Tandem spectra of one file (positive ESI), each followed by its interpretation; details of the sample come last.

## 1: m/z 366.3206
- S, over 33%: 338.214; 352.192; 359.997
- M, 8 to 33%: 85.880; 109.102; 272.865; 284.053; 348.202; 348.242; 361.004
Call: Ion formula C19H44NO5+; adduct and structure open. This scan alone may not settle the call. tR 597 s.

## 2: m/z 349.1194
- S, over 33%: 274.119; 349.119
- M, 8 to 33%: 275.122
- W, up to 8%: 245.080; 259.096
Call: Tentative formulas, best first: C18H22O5P+, score 0.26. tR 591 s.

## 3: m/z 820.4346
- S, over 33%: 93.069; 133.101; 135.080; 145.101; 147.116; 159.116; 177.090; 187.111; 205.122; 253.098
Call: Fragments with one fitting formula: 159.116 C12H15+, 147.116 C11H15+, 145.101 C11H13+, 135.080 C9H11O+, 133.101 C10H13+, 93.069 C7H9+. tR 585 s.

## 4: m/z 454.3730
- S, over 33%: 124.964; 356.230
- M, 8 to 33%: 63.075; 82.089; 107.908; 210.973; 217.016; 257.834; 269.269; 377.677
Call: Ion formula probably C23H52NO7+. This scan alone may not settle the call. tR 595 s.

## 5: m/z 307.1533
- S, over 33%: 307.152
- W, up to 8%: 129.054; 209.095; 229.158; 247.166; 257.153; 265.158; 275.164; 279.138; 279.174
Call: Ion formula C17H23O5+; adduct and structure open. This scan alone may not settle the call. tR 571 s.

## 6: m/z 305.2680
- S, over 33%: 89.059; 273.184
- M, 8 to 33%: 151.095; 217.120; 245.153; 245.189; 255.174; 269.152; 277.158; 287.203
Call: Ion formula C17H37O4+; adduct and structure open. This scan alone may not settle the call. tR 598 s.

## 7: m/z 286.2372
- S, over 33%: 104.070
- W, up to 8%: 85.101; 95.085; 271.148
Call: Ion formula probably C16H32NO3+. This scan alone may not settle the call. tR 600 s.

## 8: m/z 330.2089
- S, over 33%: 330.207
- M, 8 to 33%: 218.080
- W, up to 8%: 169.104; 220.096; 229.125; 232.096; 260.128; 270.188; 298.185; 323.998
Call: Neutral losses: C2H4O2 to 270.188. Ion formula C17H32NO3S+; adduct and structure open. This scan alone may not settle the call. tR 588 s.

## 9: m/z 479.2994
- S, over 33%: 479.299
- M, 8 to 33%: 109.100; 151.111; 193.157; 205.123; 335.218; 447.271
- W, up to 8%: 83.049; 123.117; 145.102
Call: Fragment formulas: 193.157 C13H21O+, 151.111 C10H15O+, 123.117 C9H15+, 109.100 C8H13+, 83.049 C5H7O+. Ion formula probably C27H43O7+. tR 570 s.

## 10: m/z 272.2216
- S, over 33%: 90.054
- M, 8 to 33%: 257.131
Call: Likely formula C15H29NO3 ([M+H]+, ion C15H30NO3+). This scan alone may not settle the call. tR 560 s.
Candidates for C15H29NO3 [M+H]+, with the chance of each: N-Dodecanoyl-N-methylglycine, CCCCCCCCCCCC(=O)N(C)CC(=O)O (31%) | 2-(dodecanoylamino)propanoic acid, CCCCCCCCCCCC(=O)NC(C)C(=O)O (6%) | other (63%)

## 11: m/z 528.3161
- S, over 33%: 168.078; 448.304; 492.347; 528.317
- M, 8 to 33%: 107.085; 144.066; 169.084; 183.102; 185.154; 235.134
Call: Fragments with one fitting formula: 107.085 C8H11+. tR 529 s.

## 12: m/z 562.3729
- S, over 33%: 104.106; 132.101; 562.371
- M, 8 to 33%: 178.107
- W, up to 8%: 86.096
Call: Tentatively LDGCC 22:6, CCC=CCC=CCC=CCC=CCC=CCC=CCCC(=O)OCC(O)COC(OCC[N+](C)(C)C)C(=O)[O-] or a related isomer (C32H51NO7, [M+H]+). tR 538 s.
Candidates for C32H51NO7 [M+H]+, with the chance of each: LDGCC 22:6, CCC=CCC=CCC=CCC=CCC=CCC=CCCC(=O)OCC(O)COC(OCC[N+](C)(C)C)C(=O)[O-] (65%) | CCC=CCC=CCC=CCC=CCC=CCC=CCCC(=O)OC(CO)COC(OCC[N+](C)(C)C)C(=O)[O-] (in silico) (3%) | other (32%)

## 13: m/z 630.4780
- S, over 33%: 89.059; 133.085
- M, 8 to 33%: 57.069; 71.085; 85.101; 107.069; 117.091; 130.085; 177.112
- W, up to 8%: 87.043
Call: Tentatively CCCCCCCCCCCOCCOCCOCCOCCOCCOCCOCCOCCOCCOCCO or a related isomer (C31H64O11, [M+NH4]+). tR 591 s.
Candidates for C31H64O11 [M+NH4]+, with the chance of each: CCCCCCCCCCCOCCOCCOCCOCCOCCOCCOCCOCCOCCOCCO (59%) | other (41%)

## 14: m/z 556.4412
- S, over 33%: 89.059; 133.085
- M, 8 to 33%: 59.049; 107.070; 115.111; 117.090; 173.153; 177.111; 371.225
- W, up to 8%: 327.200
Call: Peaks explained: 371.225 C16H35O9+, 177.111 C8H17O4+, 173.153 C10H21O2+, 133.085 C6H13O3+, 89.059 C4H9O2+, 59.049 C3H7O+. Likely Octaethylene glycol monododecyl ether, CCCCCCCCCCCCOCCOCCOCCOCCOCCOCCOCCOCCO or a close isomer (C28H58O9, [M+NH4]+). Class: Organooxygen compounds. tR 595 s.
Candidates for C28H58O9 [M+NH4]+, with the chance of each: Octaethylene glycol monododecyl ether, CCCCCCCCCCCCOCCOCCOCCOCCOCCOCCOCCOCCO (71%) | other (29%)

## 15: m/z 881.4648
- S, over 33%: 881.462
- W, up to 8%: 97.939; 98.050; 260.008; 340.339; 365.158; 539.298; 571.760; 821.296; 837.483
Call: Ion formula C47H70NaO14+; adduct and structure open. Another ion of the same compound would help confirm this. tR 569 s.

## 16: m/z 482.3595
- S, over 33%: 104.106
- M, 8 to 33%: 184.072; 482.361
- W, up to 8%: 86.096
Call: Likely the lipid LPC O-16:0 (C24H52NO6P, [M+H]+). tR 573 s.

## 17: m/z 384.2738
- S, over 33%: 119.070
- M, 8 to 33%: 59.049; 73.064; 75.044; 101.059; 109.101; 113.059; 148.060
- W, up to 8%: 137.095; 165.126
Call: Ion formula probably C21H38NO5+. tR 551 s.

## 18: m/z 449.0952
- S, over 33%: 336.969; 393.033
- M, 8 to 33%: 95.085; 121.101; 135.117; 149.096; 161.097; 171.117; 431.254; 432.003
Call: Fragments with one fitting formula: 121.101 C9H13+, 95.085 C7H11+. tR 541 s.

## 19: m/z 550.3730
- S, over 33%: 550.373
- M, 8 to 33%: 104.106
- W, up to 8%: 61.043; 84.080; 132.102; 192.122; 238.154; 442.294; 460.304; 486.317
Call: Peaks explained: 460.304 C27H42NO5+, 192.122 C8H18NO4+, 132.102 C6H14NO2+, 104.106 C5H14NO+. Ion formula probably C31H52NO7+. tR 539 s.

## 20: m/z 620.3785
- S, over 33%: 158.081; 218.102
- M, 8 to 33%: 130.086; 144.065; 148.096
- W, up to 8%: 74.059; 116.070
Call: Tentative formulas, best first: C34H54NO9+, score 0.84. Assuming C34H54NO9+: peaks explained: 218.102 C9H16NO5+, 158.081 C7H12NO3+. tR 556 s.

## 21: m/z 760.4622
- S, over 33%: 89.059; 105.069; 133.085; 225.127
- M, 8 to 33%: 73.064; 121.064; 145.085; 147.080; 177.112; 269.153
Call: Fragments with one fitting formula: 145.085 C7H13O3+, 133.085 C6H13O3+, 121.064 C8H9O+, 105.069 C8H9+, 89.059 C4H9O2+, 73.064 C4H9O+. Commonly read as 133.085 (polyethylene glycol unit), 89.059 (polyethylene glycol unit), though other structures fit. tR 583 s.

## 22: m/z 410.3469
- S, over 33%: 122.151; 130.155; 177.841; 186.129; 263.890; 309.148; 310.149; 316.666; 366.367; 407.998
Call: Ion formula C21H48NO6+; adduct and structure open. This scan alone may not settle the call. tR 596 s.

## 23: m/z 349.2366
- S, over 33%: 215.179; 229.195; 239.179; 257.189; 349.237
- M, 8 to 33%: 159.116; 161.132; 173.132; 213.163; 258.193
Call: Fragments: 257.189 C18H25O+, 239.179 C18H23+, 229.195 C17H25+, 215.179 C16H23+, 213.163 C16H21+, 173.132 C13H17+. Likely formula C21H32O4 ([M+H]+, ion C21H33O4+). tR 529 s.

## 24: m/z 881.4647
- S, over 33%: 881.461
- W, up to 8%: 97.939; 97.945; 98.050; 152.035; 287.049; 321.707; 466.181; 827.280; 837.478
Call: Ion formula C47H70NaO14+; adduct and structure open. Another ion of the same compound would help confirm this. tR 589 s.

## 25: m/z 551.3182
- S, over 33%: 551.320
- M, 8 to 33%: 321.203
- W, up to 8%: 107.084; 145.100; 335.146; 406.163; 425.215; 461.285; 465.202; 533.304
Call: Unknown. tR 566 s.

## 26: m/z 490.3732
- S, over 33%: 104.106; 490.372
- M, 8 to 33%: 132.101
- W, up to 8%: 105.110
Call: Peaks explained: 132.101 C6H14NO2+, 104.106 C5H14NO+. Likely LDGCC 16:0, CCCCCCCCCCCCCCCC(=O)OCC(O)COC(OCC[N+](C)(C)C)C(=O)[O-] or a close isomer (C26H51NO7, [M+H]+). tR 557 s.
Candidates for C26H51NO7 [M+H]+, with the chance of each: LDGCC 16:0, CCCCCCCCCCCCCCCC(=O)OCC(O)COC(OCC[N+](C)(C)C)C(=O)[O-] (84%) | other (16%)

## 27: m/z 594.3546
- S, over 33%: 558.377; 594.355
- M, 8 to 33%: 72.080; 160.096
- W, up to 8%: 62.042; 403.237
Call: Neutral losses: HCl to 558.377. Fragments with one fitting formula: 160.096 C7H14NO3+, 72.080 C4H10N+. tR 577 s.

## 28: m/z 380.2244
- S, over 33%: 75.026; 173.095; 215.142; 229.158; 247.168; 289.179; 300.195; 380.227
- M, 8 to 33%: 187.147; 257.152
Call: Ion formula probably C21H34NO3S+. tR 588 s.

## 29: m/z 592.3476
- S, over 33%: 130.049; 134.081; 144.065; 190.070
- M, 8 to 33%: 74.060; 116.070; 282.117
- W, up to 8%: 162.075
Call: Fragments with one fitting formula: 162.075 C6H12NO4+, 144.065 C6H10NO3+, 134.081 C5H12NO3+, 130.049 C5H8NO3+, 116.070 C5H10NO2+, 74.060 C3H8NO+. Tentative formulas, best first: C32H50NO9+, score 0.82. tR 548 s.

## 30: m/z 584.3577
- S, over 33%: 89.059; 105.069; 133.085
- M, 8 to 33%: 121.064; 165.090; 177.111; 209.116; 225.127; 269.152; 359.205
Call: Fragments with one fitting formula: 165.090 C10H13O2+, 133.085 C6H13O3+, 121.064 C8H9O+, 105.069 C8H9+, 89.059 C4H9O2+. Commonly read as 133.085 (polyethylene glycol unit), 89.059 (polyethylene glycol unit), though other structures fit. Tentative formulas, best first: C34H50NO7+, score 0.79. tR 586 s.

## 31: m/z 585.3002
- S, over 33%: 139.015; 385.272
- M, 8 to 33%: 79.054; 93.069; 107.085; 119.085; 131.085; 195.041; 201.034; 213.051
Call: Fragments with one fitting formula: 131.085 C10H11+, 119.085 C9H11+, 107.085 C8H11+, 93.069 C7H9+, 79.054 C6H7+. tR 549 s.

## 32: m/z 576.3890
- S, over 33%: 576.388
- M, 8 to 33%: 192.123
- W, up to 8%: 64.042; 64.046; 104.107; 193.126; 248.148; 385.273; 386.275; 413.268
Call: Ion formula probably C33H54NO7+. tR 551 s.

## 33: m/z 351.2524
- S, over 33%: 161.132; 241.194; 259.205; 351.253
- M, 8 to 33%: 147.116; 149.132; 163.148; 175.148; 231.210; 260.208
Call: Peaks explained: 259.205 C18H27O+, 241.194 C18H25+, 161.132 C12H17+. Likely the lipid MG 18:4 (C21H34O4, [M+H]+). tR 537 s.

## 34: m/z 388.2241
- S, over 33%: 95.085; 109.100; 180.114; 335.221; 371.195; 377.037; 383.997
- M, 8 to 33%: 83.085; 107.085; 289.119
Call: Fragments with one fitting formula: 109.100 C8H13+, 107.085 C8H11+, 95.085 C7H11+, 83.085 C6H11+. tR 588 s.

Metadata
Source given for the study: environmental samples
Mass spectrometer: LTQ Orbitrap Elite
Setting: coastal pier, diel sampling
Material: seawater dissolved organic matter
Method: positive mode DDA LC-MS/MS, LTQ Orbitrap Elite
Extract: PPL solid-phase extraction
Dataset: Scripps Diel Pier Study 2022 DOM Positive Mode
